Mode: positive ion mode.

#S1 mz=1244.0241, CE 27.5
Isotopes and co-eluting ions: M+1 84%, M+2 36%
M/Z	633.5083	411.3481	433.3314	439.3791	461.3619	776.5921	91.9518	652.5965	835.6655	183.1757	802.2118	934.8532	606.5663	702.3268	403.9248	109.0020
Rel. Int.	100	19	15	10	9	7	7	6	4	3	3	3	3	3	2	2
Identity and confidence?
Ion formula C74H140NaO12+; adduct and structure open. Some main peaks are unassigned, so the spectrum may be mixed. RT 14.8 min.

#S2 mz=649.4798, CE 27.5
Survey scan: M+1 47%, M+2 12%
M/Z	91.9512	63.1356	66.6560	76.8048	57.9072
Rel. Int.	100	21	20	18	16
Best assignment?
Ion formula C37H70KO6+; adduct and structure open. This ion alone may not settle the call. Some main peaks are unassigned, so the spectrum may be mixed. RT 14.8 min.

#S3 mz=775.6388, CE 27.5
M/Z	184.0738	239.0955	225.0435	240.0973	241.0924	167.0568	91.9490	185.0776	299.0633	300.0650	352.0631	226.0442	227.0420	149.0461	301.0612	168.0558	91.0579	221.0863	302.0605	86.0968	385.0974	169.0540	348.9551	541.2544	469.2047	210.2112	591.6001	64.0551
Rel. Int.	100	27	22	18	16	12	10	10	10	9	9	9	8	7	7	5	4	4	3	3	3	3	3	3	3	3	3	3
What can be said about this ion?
Ion formula C44H89NO7P+; adduct and structure open. What was isolated is the M+1 isotope of that ion. The spectrum may be mixed. RT 14.9 min.

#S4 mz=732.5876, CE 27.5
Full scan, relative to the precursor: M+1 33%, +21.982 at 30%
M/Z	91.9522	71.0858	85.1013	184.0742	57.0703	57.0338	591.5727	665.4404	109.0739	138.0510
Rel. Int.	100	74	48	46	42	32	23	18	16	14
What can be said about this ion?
Best ion formula, uncertain: C41H83NO7P+. Class: Glycerophospholipids. RT 14.9 min.
Assigned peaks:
57.0338 C3H5O+
57.0703 C4H9+
71.0858 C5H11+
85.1013 C6H13+
184.0742 C5H15NO4P+
591.5727 C39H75O3+ (loss of C2H8NO4P)

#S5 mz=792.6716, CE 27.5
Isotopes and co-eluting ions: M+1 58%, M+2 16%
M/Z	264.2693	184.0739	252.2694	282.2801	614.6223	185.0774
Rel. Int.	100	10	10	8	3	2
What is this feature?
Probably HexCer 42:2;O2, C48H91NO8, as [M+H-H2O]+. RT 15.3 min.
Assigned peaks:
184.0739 C9H12O4+•
252.2694 C17H34N+
264.2693 C18H34N+
282.2801 C18H36NO+

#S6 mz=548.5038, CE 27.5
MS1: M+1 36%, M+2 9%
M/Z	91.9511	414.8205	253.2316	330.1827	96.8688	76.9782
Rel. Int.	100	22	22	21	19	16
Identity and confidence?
Likely inorganic or metal-containing ion. RT 15.6 min.

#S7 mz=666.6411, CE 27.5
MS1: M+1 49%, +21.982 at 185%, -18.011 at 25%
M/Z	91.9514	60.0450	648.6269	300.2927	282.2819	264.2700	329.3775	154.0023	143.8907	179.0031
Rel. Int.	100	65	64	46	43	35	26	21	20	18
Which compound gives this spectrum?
Ion formula C42H84NO4+; adduct and structure open. RT 15.8 min.
Assigned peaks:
60.0450 C2H6NO+
264.2700 C18H34N+
282.2819 C18H36NO+
300.2927 C18H38NO2+
648.6269 C42H82NO3+ (loss of H2O)

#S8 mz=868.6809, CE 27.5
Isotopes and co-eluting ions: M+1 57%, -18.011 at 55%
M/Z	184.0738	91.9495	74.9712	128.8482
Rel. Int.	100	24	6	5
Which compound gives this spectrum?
C50H95NO8P+; most likely C50H94NO8P as [M+H]+. No structure assigned. RT 15.8 min.
Assigned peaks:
184.0738 C5H15NO4P+

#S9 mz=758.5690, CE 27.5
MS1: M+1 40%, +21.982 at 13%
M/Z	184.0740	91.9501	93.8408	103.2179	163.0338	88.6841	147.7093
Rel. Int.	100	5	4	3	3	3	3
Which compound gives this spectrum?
C42H81NO8P+; most likely C42H80NO8P as [M+H]+. No structure assigned. RT 16.2 min.
Assigned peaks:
184.0740 C5H15NO4P+

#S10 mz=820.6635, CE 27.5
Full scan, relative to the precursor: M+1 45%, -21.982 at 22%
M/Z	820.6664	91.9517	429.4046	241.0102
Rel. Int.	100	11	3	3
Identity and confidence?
Ion formula C47H91NNaO8+; adduct and structure open. This ion alone may not settle the call. RT 16.2 min.

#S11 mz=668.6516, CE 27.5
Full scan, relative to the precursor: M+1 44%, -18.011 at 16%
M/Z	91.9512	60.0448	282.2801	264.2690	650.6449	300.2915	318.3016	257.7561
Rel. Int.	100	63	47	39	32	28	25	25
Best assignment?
Ion formula C42H86NO4+; adduct and structure open. Class: Sphingolipids. RT 16.3 min.
Assigned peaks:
60.0448 C2H6NO+
264.2690 C18H34N+
282.2801 C18H36NO+
300.2915 C18H38NO2+
318.3016 C18H40NO3+
650.6449 C42H84NO3+ (loss of H2O)

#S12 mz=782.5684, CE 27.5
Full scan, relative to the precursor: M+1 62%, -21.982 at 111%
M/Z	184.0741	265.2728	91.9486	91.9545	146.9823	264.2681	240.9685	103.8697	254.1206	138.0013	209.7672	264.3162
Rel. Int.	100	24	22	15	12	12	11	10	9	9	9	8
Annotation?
Best ion formula, uncertain: C42H82NNaO8P+. Class: Glycerophospholipids. This ion alone may not settle the call. RT 16.3 min.
Assigned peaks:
146.9823 C2H5NaO4P+

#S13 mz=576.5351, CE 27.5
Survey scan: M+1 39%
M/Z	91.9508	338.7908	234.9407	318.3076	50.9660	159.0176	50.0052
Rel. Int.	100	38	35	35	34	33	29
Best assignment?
Likely inorganic or metal-containing ion. RT 16.5 min.

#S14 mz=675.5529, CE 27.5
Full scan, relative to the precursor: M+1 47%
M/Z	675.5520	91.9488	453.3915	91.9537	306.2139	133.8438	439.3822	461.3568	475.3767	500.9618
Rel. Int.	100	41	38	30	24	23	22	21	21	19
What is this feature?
Best ion formula, uncertain: C40H76NaO6+. RT 17.0 min.

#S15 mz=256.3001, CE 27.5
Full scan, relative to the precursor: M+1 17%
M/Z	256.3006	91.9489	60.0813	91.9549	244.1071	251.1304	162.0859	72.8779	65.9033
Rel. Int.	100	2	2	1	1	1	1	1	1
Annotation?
Ion formula C17H38N+; adduct and structure open. RT 17.2 min.

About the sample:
Acquired on: Thermo Q Exactive Orbitrap
Run type: pooled QC
Sample metadata: chromatography: Reversed phase; Thermo Acclaim C30 (150 x 2.1mm,3um); material: Blood (plasma)
Project: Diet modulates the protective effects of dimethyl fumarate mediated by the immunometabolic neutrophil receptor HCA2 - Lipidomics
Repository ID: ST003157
